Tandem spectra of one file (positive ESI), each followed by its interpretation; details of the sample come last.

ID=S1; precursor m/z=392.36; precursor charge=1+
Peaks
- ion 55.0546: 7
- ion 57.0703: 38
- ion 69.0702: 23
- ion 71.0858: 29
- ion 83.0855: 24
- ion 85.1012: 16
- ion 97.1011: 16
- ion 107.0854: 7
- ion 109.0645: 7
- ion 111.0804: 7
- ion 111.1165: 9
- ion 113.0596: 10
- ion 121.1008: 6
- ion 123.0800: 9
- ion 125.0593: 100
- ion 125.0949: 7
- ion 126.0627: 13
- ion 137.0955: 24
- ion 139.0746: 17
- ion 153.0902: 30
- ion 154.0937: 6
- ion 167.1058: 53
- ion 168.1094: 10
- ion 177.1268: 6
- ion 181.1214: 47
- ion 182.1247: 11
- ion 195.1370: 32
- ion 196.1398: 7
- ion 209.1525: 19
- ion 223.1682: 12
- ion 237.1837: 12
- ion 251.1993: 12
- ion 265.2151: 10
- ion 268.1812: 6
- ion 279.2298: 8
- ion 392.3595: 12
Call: Low-mass fragments fit 111.1165 C8H15+, 107.0854 C8H11+, 97.1011 C7H13+, 85.1012 C6H13+, 83.0855 C6H11+, 71.0858 C5H11+, 69.0702 C5H9+, 57.0703 C4H9+, 55.0546 C4H7+. RT 539 s.

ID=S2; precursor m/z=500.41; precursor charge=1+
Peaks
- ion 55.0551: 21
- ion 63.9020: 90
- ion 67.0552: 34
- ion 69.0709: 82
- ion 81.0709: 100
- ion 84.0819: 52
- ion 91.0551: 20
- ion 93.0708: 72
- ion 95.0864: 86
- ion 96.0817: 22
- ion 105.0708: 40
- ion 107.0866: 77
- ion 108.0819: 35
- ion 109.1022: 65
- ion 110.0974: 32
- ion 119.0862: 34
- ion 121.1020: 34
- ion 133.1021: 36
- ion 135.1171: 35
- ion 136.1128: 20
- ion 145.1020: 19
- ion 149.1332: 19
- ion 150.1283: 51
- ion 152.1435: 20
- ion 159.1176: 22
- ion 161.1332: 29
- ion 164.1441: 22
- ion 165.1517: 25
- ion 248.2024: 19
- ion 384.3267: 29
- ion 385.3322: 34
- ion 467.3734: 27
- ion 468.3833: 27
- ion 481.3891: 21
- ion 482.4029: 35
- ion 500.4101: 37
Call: Low-mass fragments fit 164.1441 C11H18N+, 161.1332 C12H17+, 152.1435 C10H18N+, 150.1283 C10H16N+, 149.1332 C11H17+, 136.1128 C9H14N+, 119.0862 C9H11+, 110.0974 C7H12N+, 109.1022 C8H13+, 108.0819 C7H10N+, 107.0866 C8H11+, 105.0708 C8H9+, 96.0817 C6H10N+, 95.0864 C7H11+, 93.0708 C7H9+, 91.0551 C7H7+, 84.0819 C5H10N+, 81.0709 C6H9+, 69.0709 C5H9+, 67.0552 C5H7+, 55.0551 C4H7+. RT 537 s.

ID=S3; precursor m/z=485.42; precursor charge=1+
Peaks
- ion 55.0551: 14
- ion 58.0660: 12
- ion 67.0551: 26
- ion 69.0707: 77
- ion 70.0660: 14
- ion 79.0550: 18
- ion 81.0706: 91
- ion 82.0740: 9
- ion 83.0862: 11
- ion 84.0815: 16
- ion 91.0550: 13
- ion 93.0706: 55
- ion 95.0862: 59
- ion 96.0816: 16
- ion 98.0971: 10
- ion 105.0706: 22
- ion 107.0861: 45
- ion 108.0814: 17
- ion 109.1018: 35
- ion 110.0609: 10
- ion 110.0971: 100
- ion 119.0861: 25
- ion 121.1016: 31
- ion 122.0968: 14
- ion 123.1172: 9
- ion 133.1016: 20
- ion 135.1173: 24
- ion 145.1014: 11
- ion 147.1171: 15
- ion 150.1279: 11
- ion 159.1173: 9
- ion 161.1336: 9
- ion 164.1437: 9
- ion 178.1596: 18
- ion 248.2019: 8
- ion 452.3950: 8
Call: Tentative composition C32H54NO2+. What was isolated is the M+1 isotope of that ion. (p = 0.71). RT 537 s.

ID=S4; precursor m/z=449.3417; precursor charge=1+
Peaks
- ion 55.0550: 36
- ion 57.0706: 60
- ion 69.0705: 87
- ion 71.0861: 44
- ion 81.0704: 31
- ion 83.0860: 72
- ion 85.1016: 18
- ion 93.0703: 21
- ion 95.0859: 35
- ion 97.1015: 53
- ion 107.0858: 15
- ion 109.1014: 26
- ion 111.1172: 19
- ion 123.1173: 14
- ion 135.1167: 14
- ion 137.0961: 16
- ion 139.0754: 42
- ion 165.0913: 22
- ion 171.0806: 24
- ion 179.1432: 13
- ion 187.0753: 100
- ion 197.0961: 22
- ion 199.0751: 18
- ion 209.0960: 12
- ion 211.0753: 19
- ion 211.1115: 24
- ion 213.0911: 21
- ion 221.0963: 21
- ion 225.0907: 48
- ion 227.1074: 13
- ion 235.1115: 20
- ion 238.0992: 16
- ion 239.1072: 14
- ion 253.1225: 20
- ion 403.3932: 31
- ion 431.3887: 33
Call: Low-mass fragments fit 123.1173 C9H15+, 111.1172 C8H15+, 109.1014 C8H13+, 107.0858 C8H11+, 97.1015 C7H13+, 95.0859 C7H11+, 93.0703 C7H9+, 85.1016 C6H13+, 83.0860 C6H11+, 81.0704 C6H9+, 71.0861 C5H11+, 69.0705 C5H9+, 57.0706 C4H9+, 55.0550 C4H7+. RT 536 s.

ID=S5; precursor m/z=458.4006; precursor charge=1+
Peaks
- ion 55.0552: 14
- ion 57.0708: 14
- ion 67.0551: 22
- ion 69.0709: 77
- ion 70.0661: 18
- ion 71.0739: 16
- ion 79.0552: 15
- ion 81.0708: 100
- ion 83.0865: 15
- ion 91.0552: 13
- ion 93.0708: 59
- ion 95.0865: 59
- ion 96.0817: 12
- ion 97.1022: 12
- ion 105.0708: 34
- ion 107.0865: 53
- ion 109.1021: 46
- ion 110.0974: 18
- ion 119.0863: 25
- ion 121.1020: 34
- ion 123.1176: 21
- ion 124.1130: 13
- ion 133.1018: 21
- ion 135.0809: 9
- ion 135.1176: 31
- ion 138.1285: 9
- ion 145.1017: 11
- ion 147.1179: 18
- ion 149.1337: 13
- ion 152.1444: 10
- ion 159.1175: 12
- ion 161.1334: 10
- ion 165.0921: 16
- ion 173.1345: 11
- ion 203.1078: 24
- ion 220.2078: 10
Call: Low-mass fragments fit 161.1334 C12H17+, 152.1444 C10H18N+, 149.1337 C11H17+, 138.1285 C9H16N+, 124.1130 C8H14N+, 123.1176 C9H15+, 119.0863 C9H11+, 110.0974 C7H12N+, 109.1021 C8H13+, 107.0865 C8H11+, 105.0708 C8H9+, 97.1022 C7H13+, 96.0817 C6H10N+, 95.0865 C7H11+, 93.0708 C7H9+, 91.0552 C7H7+, 83.0865 C6H11+, 81.0708 C6H9+, 79.0552 C6H7+, 70.0661 C4H8N+, 69.0709 C5H9+, 67.0551 C5H7+, 57.0708 C4H9+, 55.0552 C4H7+. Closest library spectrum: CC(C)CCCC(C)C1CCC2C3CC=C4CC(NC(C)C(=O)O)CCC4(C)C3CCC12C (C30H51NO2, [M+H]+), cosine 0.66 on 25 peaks; too weak to name it. RT 537 s.

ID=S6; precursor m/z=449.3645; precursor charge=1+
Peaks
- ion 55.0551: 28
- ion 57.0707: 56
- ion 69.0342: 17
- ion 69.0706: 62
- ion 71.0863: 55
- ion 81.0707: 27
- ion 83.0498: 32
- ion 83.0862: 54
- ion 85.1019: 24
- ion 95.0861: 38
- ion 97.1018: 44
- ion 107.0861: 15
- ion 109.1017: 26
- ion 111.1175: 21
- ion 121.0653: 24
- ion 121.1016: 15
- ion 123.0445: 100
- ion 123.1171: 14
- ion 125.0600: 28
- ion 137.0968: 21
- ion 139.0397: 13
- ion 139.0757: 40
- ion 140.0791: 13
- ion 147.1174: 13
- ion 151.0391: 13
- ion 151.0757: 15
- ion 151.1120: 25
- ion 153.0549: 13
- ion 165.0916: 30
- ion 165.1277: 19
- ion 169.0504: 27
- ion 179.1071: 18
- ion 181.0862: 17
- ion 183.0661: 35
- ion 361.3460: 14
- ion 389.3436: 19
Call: Low-mass fragments fit 139.0397 C7H7O3+, 137.0968 C9H13O+, 123.1171 C9H15+, 111.1175 C8H15+, 109.1017 C8H13+, 107.0861 C8H11+, 97.1018 C7H13+, 95.0861 C7H11+, 85.1019 C6H13+, 83.0862 C6H11+, 83.0498 C5H7O+, 81.0707 C6H9+, 71.0863 C5H11+, 69.0706 C5H9+, 69.0342 C4H5O+, 57.0707 C4H9+, 55.0551 C4H7+. RT 529 s.

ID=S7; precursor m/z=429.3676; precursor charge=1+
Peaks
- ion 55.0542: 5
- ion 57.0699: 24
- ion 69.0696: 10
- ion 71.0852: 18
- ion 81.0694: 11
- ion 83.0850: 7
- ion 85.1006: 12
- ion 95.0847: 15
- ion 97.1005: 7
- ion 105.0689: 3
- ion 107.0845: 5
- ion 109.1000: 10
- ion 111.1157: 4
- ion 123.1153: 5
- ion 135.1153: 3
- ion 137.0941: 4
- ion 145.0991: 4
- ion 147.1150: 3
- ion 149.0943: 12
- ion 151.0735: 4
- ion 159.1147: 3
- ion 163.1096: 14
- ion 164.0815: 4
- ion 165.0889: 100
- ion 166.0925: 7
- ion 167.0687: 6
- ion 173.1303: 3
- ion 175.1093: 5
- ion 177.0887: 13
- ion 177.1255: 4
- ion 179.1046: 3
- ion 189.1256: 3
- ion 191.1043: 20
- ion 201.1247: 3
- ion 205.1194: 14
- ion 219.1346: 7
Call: Low-mass fragments fit 97.1005 C7H13+, 85.1006 C6H13+, 83.0850 C6H11+, 81.0694 C6H9+, 71.0852 C5H11+, 69.0696 C5H9+, 57.0699 C4H9+. RT 539 s.

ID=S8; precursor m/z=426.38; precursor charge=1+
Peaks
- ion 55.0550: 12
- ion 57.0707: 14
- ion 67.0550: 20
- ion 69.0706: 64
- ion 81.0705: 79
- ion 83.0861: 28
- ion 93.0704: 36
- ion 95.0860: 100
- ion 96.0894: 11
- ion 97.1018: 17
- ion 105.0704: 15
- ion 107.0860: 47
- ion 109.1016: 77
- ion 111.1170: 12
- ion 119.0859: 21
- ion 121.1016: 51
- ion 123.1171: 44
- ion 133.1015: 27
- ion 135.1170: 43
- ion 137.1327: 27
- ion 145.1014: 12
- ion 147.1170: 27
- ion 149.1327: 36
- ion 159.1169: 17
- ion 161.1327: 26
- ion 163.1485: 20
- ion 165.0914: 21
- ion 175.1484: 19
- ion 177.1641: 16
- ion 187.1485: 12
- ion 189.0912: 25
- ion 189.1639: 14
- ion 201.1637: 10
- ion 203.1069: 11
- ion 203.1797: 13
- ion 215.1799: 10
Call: Low-mass fragments fit 163.1485 C12H19+, 161.1327 C12H17+, 149.1327 C11H17+, 137.1327 C10H17+, 123.1171 C9H15+, 119.0859 C9H11+, 111.1170 C8H15+, 109.1016 C8H13+, 107.0860 C8H11+, 105.0704 C8H9+, 97.1018 C7H13+, 95.0860 C7H11+, 93.0704 C7H9+, 83.0861 C6H11+, 81.0705 C6H9+, 69.0706 C5H9+, 67.0550 C5H7+, 57.0707 C4H9+, 55.0550 C4H7+. RT 538 s.

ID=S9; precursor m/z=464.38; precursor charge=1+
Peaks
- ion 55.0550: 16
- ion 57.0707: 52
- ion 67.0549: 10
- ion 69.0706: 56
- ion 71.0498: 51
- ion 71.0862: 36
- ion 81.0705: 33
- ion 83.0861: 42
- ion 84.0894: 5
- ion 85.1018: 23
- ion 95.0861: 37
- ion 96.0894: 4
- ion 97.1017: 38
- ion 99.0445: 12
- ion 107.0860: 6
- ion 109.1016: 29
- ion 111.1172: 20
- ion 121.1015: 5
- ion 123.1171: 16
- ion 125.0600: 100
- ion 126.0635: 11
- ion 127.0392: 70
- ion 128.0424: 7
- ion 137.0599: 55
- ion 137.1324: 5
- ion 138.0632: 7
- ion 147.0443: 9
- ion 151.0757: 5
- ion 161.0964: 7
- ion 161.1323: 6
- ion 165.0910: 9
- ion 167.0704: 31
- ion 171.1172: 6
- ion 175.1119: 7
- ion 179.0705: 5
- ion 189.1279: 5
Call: Tentative composition C29H51O4+. What was isolated is the M+1 isotope of that ion. (p = 0.81). RT 530 s.

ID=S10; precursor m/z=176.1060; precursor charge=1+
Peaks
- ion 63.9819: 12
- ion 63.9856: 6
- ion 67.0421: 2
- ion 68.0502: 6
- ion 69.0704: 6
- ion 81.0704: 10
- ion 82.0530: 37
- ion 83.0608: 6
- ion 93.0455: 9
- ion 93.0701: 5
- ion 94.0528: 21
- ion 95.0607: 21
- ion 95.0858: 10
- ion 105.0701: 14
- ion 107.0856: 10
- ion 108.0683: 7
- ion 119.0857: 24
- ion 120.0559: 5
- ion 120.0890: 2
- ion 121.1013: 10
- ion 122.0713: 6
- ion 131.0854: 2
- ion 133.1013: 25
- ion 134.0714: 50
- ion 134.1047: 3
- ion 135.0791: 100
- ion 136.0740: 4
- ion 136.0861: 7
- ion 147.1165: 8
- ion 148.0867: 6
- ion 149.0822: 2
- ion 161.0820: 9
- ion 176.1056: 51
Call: Low-mass fragments fit 148.0867 C8H10N3+, 119.0857 C9H11+, 107.0856 C8H11+, 105.0701 C8H9+, 95.0858 C7H11+, 93.0701 C7H9+, 81.0704 C6H9+, 69.0704 C5H9+, 68.0502 C4H6N+. RT 530 s.

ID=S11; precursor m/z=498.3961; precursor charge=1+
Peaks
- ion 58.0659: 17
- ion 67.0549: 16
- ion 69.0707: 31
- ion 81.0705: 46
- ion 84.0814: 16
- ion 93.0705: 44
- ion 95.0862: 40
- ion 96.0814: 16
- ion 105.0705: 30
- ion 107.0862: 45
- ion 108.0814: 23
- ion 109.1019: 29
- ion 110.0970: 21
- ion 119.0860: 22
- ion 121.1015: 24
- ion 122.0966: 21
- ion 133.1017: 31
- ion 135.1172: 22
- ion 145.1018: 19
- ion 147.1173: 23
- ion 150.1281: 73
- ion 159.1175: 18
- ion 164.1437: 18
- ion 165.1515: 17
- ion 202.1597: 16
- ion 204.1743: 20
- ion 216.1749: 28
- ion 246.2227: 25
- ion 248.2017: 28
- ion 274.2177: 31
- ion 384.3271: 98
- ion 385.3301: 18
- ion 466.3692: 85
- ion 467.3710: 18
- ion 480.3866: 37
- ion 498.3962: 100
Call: Low-mass fragments fit 164.1437 C11H18N+, 150.1281 C10H16N+, 122.0966 C8H12N+, 119.0860 C9H11+, 110.0970 C7H12N+, 109.1019 C8H13+, 108.0814 C7H10N+, 107.0862 C8H11+, 105.0705 C8H9+, 96.0814 C6H10N+, 95.0862 C7H11+, 93.0705 C7H9+, 84.0814 C5H10N+, 81.0705 C6H9+, 69.0707 C5H9+, 67.0549 C5H7+, 58.0659 C3H8N+. RT 537 s.

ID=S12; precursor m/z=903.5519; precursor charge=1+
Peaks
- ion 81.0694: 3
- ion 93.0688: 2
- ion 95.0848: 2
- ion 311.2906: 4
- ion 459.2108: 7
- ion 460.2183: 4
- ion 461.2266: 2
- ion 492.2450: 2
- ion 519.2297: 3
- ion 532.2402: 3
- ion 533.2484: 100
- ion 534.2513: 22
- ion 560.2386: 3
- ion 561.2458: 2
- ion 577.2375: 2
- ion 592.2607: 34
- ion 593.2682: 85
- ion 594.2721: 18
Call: Tentative composition C55H73N4O7+. What was isolated is the M+2 isotope of that ion. RT 539 s.

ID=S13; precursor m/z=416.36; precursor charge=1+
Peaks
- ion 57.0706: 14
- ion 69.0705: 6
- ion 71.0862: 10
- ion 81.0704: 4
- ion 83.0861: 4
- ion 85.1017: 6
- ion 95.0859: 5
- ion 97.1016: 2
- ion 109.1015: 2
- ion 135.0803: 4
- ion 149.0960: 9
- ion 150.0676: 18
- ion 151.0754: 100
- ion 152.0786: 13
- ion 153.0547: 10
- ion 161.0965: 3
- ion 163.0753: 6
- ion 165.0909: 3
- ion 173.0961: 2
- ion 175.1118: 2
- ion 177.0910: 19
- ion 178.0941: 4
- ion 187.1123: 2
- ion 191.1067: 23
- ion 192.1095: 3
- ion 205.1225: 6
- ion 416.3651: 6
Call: Low-mass fragments fit 85.1017 C6H13+, 71.0862 C5H11+, 69.0705 C5H9+, 57.0706 C4H9+. RT 531 s.

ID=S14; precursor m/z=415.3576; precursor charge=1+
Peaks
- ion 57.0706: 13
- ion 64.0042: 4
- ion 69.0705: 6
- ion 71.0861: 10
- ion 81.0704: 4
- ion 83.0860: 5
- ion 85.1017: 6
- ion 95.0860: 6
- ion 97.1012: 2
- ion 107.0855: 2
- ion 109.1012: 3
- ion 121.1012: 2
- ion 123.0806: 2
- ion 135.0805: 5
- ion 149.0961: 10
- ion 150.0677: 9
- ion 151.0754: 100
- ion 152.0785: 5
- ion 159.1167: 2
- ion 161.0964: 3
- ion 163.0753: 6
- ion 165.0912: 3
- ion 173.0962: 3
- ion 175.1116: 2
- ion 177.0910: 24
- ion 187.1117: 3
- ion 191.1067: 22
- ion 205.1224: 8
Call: Low-mass fragments fit 95.0860 C7H11+, 85.1017 C6H13+, 71.0861 C5H11+, 69.0705 C5H9+, 57.0706 C4H9+. RT 531 s.

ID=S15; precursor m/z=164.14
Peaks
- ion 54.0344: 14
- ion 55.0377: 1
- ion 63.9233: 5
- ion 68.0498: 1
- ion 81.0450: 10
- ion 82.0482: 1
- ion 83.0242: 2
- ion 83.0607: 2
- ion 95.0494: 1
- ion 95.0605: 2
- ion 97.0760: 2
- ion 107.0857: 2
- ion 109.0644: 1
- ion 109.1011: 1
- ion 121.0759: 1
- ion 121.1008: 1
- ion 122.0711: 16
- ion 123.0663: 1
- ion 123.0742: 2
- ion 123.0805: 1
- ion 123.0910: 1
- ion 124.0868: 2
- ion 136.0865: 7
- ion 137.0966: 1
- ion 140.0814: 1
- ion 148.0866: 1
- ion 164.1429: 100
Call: Not annotated. RT 534 s.

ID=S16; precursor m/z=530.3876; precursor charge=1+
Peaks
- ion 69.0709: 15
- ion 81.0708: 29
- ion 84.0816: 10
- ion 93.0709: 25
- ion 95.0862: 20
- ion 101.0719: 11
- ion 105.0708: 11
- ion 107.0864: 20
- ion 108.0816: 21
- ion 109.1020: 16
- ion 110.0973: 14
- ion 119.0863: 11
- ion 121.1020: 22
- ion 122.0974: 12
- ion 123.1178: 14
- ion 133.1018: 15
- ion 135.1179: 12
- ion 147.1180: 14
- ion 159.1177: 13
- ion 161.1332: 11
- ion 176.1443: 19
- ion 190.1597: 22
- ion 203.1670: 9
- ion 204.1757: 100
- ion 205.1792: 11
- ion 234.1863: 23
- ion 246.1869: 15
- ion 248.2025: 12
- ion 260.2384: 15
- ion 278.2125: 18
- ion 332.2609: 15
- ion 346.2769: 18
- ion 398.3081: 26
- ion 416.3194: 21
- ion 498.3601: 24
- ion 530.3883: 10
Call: Low-mass fragments fit 161.1332 C12H17+, 123.1178 C9H15+, 122.0974 C8H12N+, 119.0863 C9H11+, 110.0973 C7H12N+, 109.1020 C8H13+, 108.0816 C7H10N+, 107.0864 C8H11+, 105.0708 C8H9+, 101.0719 C4H9N2O+, 95.0862 C7H11+, 93.0709 C7H9+, 84.0816 C5H10N+, 81.0708 C6H9+, 69.0709 C5H9+. RT 537 s.

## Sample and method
Organism: Euphorbiaceae
Mass spectrometer: Q-Exactive Plus
Preparation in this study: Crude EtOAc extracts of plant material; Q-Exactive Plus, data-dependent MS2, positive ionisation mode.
Extract: ethyl acetate
Method: Q-Exactive Plus, ddMS2, positive mode
Setting: New Caledonia
Material: plant crude extract
Dataset: New Caledonian Euphorbiaceae part1
Tags: euphorbiaceae, new-caledonia
Repository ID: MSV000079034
